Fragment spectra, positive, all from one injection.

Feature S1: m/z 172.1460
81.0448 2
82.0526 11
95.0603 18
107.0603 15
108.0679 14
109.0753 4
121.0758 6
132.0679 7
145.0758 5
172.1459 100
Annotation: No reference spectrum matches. No confident formula. RT = 5.8 min

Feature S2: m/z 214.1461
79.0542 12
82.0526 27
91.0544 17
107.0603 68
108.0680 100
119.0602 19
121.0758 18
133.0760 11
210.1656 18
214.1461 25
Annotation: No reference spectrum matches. No confident formula. RT = 5.8 min

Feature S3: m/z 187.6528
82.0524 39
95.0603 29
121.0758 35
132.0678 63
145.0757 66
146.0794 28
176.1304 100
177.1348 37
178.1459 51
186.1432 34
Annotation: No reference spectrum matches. No confident formula. RT = 5.6 min

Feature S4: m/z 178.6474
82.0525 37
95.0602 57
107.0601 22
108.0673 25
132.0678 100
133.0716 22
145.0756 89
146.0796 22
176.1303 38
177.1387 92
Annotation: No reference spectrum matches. No confident formula. RT = 5.7 min

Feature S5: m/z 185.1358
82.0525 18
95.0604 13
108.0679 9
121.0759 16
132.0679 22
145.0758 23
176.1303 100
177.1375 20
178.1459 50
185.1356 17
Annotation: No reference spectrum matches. No confident formula. RT = 5.8 min

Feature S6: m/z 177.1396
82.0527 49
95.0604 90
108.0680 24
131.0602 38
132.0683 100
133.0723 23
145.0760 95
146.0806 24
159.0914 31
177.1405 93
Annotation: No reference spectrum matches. No confident formula. Fragments with one fitting formula: 95.0604 C5H7N2+. RT = 5.7 min

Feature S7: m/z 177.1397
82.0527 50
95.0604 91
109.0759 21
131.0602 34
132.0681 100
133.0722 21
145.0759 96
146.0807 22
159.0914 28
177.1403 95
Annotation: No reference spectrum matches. No confident formula. Fragments with one fitting formula: 109.0759 C6H9N2+, 95.0604 C5H7N2+. RT = 5.7 min

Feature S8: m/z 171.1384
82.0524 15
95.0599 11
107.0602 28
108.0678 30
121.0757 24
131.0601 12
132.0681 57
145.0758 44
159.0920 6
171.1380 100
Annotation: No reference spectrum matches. No confident formula. RT = 5.7 min

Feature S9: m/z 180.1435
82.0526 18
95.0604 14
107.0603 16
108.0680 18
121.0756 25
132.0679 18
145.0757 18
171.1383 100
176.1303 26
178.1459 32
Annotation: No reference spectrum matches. No confident formula. RT = 5.6 min

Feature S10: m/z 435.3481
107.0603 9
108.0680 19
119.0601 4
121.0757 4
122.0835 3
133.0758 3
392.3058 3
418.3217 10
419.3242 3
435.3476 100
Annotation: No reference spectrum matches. Formula candidates: C28H43N4+ 0.72. If right, neutral C28H42N4, [M+H]+. Assuming C28H43N4+: fragment formulas: 418.3217 C28H40N3+, 392.3058 C26H38N3+, 119.0601 C7H7N2+, 107.0603 C6H7N2+. Losses from the precursor: NH3 to 418.3217. RT = 5.8 min

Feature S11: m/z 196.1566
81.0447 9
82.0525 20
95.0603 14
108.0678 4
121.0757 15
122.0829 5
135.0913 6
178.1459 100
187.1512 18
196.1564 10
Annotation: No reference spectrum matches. No confident formula. Losses from the precursor: H2O to 178.1459. Fragments with one fitting formula: 95.0603 C5H7N2+, 81.0447 C4H5N2+. RT = 5.8 min

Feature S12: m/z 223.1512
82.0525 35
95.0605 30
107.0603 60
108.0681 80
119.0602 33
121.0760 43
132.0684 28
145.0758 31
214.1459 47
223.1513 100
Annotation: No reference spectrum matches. No confident formula. RT = 5.7 min

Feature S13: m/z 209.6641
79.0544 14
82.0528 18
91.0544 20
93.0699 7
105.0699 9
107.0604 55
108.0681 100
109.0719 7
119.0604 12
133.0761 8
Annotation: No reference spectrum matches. No confident formula. RT = 5.8 min

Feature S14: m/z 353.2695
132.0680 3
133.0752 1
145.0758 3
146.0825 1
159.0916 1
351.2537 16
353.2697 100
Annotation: Ion C22H33N4+, likely [M+H]+ of C22H32N4; structure open. RT = 5.7 min

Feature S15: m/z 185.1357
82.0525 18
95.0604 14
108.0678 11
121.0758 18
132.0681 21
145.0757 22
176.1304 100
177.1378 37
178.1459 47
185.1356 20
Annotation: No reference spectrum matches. No confident formula. RT = 5.8 min

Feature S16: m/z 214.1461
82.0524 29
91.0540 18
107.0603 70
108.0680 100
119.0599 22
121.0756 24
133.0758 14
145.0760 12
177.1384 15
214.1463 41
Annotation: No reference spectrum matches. No confident formula. RT = 5.8 min

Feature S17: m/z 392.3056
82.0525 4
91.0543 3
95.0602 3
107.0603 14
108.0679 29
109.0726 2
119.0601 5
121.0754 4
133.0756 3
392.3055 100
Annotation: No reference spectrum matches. Formula candidates: C26H38N3+ 0.88. If right, neutral C26H37N3, [M+H]+. Assuming C26H38N3+: peaks explained: 119.0601 C7H7N2+, 107.0603 C6H7N2+, 95.0602 C5H7N2+, 91.0543 C7H7+. RT = 5.8 min

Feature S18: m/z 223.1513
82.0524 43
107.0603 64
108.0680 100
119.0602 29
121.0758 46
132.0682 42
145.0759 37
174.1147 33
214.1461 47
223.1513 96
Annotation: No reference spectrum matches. No confident formula. RT = 5.6 min

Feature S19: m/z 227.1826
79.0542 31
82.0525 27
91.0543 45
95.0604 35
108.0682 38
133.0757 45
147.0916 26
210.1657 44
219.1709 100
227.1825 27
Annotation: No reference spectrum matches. No confident formula. RT = 5.8 min

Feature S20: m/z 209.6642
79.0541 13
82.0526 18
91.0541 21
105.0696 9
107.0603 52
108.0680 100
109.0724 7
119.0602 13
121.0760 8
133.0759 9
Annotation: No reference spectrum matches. No confident formula. RT = 5.8 min

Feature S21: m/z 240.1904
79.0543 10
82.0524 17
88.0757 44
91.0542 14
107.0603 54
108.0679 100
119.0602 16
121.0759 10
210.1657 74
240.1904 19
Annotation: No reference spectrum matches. No confident formula. RT = 5.8 min

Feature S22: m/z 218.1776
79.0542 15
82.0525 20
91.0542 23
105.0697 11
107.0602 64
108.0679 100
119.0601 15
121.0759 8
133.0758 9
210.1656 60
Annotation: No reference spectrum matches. No confident formula. RT = 5.8 min

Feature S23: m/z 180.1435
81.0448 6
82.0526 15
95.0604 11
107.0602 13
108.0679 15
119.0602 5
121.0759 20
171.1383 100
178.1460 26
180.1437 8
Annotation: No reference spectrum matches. No confident formula. RT = 5.6 min

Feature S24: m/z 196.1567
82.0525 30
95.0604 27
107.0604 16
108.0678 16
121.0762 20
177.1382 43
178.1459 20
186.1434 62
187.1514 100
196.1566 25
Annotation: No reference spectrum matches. No confident formula. Losses from the precursor: H2O to 178.1459. Fragments with one fitting formula: 95.0604 C5H7N2+. RT = 5.7 min

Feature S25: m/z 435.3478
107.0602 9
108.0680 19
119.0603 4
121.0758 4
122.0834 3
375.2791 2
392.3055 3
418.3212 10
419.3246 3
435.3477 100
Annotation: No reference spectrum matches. Formula candidates: C28H43N4+ 0.75. If right, neutral C28H42N4, [M+H]+. Assuming C28H43N4+: peaks explained: 418.3212 C28H40N3+, 392.3055 C26H38N3+, 375.2791 C26H35N2+, 119.0603 C7H7N2+, 107.0602 C6H7N2+. Losses from the precursor: NH3 to 418.3212. RT = 5.8 min

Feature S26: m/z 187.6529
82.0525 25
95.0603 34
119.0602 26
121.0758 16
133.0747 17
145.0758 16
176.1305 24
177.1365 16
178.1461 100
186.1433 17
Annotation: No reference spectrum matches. No confident formula. RT = 5.6 min

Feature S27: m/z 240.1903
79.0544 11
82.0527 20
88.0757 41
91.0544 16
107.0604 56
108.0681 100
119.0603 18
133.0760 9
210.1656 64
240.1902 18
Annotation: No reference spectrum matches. No confident formula. RT = 5.8 min

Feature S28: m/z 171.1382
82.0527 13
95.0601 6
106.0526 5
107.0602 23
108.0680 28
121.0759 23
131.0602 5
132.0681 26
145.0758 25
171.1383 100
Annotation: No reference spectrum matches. No confident formula. RT = 5.7 min

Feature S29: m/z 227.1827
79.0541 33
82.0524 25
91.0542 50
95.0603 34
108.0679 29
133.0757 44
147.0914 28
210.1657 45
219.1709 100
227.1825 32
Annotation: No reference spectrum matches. No confident formula. RT = 5.7 min

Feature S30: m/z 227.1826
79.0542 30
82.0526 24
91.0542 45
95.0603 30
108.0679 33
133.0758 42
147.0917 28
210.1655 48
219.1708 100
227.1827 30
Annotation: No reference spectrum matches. No confident formula. RT = 5.7 min

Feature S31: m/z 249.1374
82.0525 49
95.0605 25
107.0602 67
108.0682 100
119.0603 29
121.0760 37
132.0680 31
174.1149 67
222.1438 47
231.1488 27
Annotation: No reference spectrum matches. Formula candidates: C17H17N2+ 0.38. Fragments with one fitting formula: 95.0605 C5H7N2+. RT = 5.7 min

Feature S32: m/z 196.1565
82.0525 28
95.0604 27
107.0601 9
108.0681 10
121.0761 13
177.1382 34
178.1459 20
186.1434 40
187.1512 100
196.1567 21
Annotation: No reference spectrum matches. No confident formula. Losses from the precursor: H2O to 178.1459. Fragments with one fitting formula: 107.0601 C6H7N2+, 95.0604 C5H7N2+. RT = 5.7 min

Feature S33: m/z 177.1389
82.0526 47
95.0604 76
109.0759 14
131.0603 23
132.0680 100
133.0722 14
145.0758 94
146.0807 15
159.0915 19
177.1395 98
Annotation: Ion C11H17N2+, likely [M+H]+ of C11H16N2; structure open. RT = 5.8 min

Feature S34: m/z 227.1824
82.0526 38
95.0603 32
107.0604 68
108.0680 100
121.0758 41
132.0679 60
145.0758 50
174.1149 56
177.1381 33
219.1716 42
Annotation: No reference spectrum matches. No confident formula. RT = 5.6 min

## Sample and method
Source: Spongionella (sponge)
Run details: method: C18 reversed phase, positive ESI, Bruker ImpactII Qq-TOF; material: frozen sponge tissue; extract: dichloromethane-methanol (1:1); setting: Solomon Islands
Title: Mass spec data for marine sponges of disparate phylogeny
Keywords: Marine sponge, Natural products
Repository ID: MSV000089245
